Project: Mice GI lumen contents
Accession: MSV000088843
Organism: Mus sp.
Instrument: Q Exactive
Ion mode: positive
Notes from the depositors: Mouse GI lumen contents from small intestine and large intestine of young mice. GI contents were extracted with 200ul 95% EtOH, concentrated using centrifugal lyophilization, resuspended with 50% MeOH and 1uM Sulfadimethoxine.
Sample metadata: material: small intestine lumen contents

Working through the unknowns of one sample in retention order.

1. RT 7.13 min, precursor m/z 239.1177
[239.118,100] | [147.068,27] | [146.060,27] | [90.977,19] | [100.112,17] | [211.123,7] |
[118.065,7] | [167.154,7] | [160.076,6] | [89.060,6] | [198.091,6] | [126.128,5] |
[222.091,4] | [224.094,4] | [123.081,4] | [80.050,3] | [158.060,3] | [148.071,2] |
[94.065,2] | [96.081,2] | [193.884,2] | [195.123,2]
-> Precursor loses NH3 to 222.091, CO to 211.123. Likely formula C15H14N2O ([M+H]+, ion C15H15N2O+). This scan alone may not settle the call. (p = 0.86).
Chance of each structure for C15H14N2O [M+H]+: 1-methyl-3-(pyridin-4-ylmethyl)-3H-indol-2-one, CN1C(=O)C(Cc2ccncc2)c2ccccc21, p=0.09; 1-methyl-3-(pyridin-3-ylmethyl)-3H-indol-2-one, CN1C(=O)C(Cc2cccnc2)c2ccccc21, p=0.03; something else, p=0.88

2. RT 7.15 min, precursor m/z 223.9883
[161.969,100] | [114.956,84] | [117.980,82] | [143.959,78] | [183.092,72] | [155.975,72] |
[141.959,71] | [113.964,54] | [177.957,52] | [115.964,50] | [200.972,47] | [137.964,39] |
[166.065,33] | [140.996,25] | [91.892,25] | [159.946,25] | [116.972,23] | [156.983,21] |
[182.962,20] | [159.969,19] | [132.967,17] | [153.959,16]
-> Reads as inorganic or metal-containing ion. (p = 0.80)

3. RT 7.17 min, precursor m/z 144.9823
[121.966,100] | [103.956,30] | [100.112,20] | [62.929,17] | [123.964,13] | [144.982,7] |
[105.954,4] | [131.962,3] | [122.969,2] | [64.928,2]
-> Reads as inorganic or metal-containing ion. (p = 0.80)

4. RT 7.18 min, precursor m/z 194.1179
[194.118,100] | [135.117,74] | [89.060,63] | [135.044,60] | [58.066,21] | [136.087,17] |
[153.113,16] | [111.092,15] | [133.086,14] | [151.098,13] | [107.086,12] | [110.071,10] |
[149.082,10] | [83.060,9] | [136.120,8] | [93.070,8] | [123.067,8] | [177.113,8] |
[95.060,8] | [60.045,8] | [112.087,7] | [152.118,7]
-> Precursor loses C3H9N to 135.044. Best ion formula, uncertain: C11H16NO2+. This scan alone may not settle the call. (p = 0.74).
Chance of each structure: (3-carboxyphenyl)methyl-trimethylazanium, C[N+](C)(C)Cc1cccc(C(=O)O)c1 as [M]+, p=0.21; (4-carboxyphenyl)methyl-trimethylazanium, C[N+](C)(C)Cc1ccc(C(=O)O)cc1 as [M]+, p=0.11; 1,3-Benzodioxolylbutanamine, CCC(N)Cc1ccc2c(c1)OCO2 as [M+H]+, p=0.05; something else, p=0.63

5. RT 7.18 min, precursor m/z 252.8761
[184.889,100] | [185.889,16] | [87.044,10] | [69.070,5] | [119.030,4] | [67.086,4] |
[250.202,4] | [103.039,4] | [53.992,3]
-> No confident formula. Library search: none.

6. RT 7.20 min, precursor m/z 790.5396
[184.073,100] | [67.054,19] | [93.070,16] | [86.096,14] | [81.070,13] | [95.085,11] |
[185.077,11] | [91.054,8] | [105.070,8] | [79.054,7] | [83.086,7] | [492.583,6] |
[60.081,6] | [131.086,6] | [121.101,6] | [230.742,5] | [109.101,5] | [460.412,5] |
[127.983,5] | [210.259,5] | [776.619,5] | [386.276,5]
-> Best ion formula, uncertain: C45H77NO8P+. This scan alone may not settle the call. (p = 0.70)

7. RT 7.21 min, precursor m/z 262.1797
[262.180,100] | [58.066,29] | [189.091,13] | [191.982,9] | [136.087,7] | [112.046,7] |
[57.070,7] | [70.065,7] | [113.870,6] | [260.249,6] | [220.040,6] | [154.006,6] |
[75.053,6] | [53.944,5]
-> Likely formula C16H23NO2 ([M+H]+, ion C16H24NO2+). (p = 0.85).
Chance of each structure: Axomadol, COc1cccc(C2(O)CC(O)CCC2CN(C)C)c1 as [M+H-H2O]+, p=0.13; CCCc1ccc(O)c2c1C1CCCN(C)C1CO2 as [M+H]+, p=0.04; something else, p=0.83

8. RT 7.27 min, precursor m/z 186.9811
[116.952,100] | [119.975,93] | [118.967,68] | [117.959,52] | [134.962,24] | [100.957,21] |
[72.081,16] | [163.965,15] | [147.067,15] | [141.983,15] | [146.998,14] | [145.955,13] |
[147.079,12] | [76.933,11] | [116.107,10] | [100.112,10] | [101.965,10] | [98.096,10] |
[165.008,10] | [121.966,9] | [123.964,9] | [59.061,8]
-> Reads as inorganic or metal-containing ion. (p = 0.80)

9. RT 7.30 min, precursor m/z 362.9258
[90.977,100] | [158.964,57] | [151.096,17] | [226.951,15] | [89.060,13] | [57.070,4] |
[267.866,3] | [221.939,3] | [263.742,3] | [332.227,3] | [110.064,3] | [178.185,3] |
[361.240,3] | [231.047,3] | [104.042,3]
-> Probably not a sample metabolite as such: salt cluster ion, C5H5O10Na6+. (p = 0.94)

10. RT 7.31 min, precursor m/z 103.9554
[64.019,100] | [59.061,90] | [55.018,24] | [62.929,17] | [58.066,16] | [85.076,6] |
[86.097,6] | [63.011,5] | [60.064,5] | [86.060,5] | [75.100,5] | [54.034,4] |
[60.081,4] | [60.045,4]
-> No confident formula. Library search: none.

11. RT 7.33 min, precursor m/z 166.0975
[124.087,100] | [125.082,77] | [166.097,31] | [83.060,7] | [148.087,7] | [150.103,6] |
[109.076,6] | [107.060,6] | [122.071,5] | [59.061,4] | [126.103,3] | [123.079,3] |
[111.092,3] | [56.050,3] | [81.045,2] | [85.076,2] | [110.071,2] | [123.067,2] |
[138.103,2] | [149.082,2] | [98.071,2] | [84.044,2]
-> Precursor loses C2H2O to 124.087. Assigned ions: 148.087 C8H10N3+, 124.087 C6H10N3+, 83.060 C4H7N2+. Likely formula C8H11N3O ([M+H]+, ion C8H12N3O+). (p = 0.88).
Chance of each structure for C8H11N3O [M+H]+: N-(2,5-dimethylpyrimidin-4-yl)acetamide, CC(=O)Nc1nc(C)ncc1C (in silico), p=0.09; CC(=O)Nc1cnc(C)nc1C (in silico), p=0.04; CC(=O)Nc1nc(C)cnc1C (in silico), p=0.04; something else, p=0.83

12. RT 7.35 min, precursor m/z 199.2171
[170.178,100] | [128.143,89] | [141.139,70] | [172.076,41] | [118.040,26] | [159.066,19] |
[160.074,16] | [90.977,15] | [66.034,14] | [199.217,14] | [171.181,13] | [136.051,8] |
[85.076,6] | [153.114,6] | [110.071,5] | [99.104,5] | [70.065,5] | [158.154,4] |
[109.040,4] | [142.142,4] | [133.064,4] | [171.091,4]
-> Small ions: 141.139 C8H17N2+, 128.143 C8H18N+, 85.076 C4H9N2+. Formula candidates: C12H27N2+ (47% of fragment height). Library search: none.

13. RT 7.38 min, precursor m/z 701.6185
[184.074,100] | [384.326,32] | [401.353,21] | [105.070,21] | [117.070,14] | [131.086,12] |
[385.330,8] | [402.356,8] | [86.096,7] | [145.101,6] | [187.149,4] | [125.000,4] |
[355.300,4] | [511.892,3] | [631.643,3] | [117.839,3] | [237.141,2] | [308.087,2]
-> Small ions: 145.101 C11H13+, 131.086 C10H11+, 117.070 C9H9+, 105.070 C8H9+, 86.096 C5H12N+. No confident formula. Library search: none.

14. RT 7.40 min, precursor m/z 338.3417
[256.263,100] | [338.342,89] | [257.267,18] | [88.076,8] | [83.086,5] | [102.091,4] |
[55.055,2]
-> Main product ions: 256.263 C16H34NO+, 88.076 C4H10NO+. [M+H]+ of C22H43NO; probably N-cyclohexylhexadecanamide, CCCCCCCCCCCCCCCC(=O)NC1CCCCC1 or a near isomer. Class: Fatty Acyls. (p = 0.75).
Chance of each structure for C22H43NO [M+H]+: N-cyclohexylhexadecanamide, CCCCCCCCCCCCCCCC(=O)NC1CCCCC1, p=0.75; something else, p=0.25

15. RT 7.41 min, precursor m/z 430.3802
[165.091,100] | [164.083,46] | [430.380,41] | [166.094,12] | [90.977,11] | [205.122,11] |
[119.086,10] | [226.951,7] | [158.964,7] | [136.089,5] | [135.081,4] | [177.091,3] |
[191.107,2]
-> Small ions: 165.091 C10H13O2+, 119.086 C9H11+. No confident formula. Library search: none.

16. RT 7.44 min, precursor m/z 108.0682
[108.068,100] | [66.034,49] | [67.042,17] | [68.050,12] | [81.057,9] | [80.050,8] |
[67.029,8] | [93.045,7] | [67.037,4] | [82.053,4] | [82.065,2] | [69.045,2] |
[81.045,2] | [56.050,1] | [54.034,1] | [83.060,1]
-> Precursor loses HCN to 81.057. Small ions: 93.045 C5H5N2+, 80.050 C5H6N+, 68.050 C4H6N+, 67.029 C3H3N2+, 66.034 C4H4N+. No confident formula. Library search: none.

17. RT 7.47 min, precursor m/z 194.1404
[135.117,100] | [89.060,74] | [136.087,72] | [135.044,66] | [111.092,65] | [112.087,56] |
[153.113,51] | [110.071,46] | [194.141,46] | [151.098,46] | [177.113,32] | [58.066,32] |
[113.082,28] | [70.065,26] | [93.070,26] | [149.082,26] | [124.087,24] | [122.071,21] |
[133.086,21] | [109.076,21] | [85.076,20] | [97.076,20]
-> Precursor loses NH3 to 177.113, C2H7N to 149.082. Ion formula C9H16N5+; adduct and structure open. Another ion of the same compound would help confirm this. (p = 0.91)

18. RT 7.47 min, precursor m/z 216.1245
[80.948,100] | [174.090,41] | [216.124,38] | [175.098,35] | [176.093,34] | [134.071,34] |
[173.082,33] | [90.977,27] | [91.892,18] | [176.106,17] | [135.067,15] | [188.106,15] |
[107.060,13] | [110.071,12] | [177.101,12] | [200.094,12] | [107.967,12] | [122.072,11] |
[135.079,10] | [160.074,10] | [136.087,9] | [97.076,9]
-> Best ion formula, uncertain: C11H14N5+. This spectrum alone may not be enough to confirm it. (p = 0.80)

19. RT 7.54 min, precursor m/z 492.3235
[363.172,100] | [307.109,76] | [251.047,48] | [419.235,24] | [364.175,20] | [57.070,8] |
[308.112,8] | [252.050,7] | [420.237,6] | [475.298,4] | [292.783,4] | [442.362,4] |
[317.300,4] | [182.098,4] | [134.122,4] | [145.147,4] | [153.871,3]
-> Tentatively bis(2,4-ditert-butylphenyl) hydrogen phosphate, CC(C)(C)c1ccc(OP(=O)(O)Oc2ccc(C(C)(C)C)cc2C(C)(C)C)c(C(C)(C)C)c1 (C28H43O4P, [M+NH4]+). Class: Organic phosphoric acids and derivatives. (p = 0.64).
Chance of each structure for C28H43O4P [M+NH4]+: bis(2,4-ditert-butylphenyl) hydrogen phosphate, CC(C)(C)c1ccc(OP(=O)(O)Oc2ccc(C(C)(C)C)cc2C(C)(C)C)c(C(C)(C)C)c1, p=0.64; bis(2,6-ditert-butylphenyl) hydrogen phosphate, CC(C)(C)c1cccc(C(C)(C)C)c1OP(=O)(O)Oc1c(C(C)(C)C)cccc1C(C)(C)C, p=0.04; bis(3,5-ditert-butylphenyl) hydrogen phosphate, CC(C)(C)c1cc(OP(=O)(O)Oc2cc(C(C)(C)C)cc(C(C)(C)C)c2)cc(C(C)(C)C)c1, p=0.03; something else, p=0.29

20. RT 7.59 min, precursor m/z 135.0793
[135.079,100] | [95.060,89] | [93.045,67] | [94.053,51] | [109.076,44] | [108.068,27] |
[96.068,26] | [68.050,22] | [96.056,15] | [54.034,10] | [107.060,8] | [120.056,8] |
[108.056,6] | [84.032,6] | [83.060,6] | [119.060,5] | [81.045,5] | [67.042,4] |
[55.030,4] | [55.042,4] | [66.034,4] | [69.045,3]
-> Precursor loses HCN to 108.068. Small ions: 120.056 C6H6N3+, 119.060 C7H7N2+, 108.056 C5H6N3+, 107.060 C6H7N2+, 96.056 C4H6N3+, 95.060 C5H7N2+, 93.045 C5H5N2+, 68.050 C4H6N+. No confident formula. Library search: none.

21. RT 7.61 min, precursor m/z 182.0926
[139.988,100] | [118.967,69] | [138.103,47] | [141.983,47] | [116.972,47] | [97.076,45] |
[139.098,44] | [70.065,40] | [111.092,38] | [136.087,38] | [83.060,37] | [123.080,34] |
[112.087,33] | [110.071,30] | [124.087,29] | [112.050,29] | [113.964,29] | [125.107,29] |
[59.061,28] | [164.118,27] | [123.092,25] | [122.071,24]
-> Precursor loses CO2 to 138.103, CH2O2 to 136.087, C2H4O2 to 122.071. Best ion formula, uncertain: C8H12N3O2+. This spectrum alone may not be enough to confirm it. (p = 0.83).
Chance of each structure for C8H11N3O2 [M+H]+: CC1NC(C(=O)O)Cc2[nH]cnc21, p=0.24; CC1(C(=O)O)Cc2nc[nH]c2CN1, p=0.04; something else, p=0.72

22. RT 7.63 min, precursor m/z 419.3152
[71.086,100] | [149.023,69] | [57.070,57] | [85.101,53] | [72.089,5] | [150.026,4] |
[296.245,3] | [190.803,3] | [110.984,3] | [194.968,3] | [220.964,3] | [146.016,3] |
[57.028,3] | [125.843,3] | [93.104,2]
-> Formula candidates: C26H43O4+ (66% of fragment height). If right, neutral C26H42O4, [M+H]+. Assuming C26H43O4+: fragments: 149.023 C8H5O3+, 85.101 C6H13+, 71.086 C5H11+, 57.070 C4H9+. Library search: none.
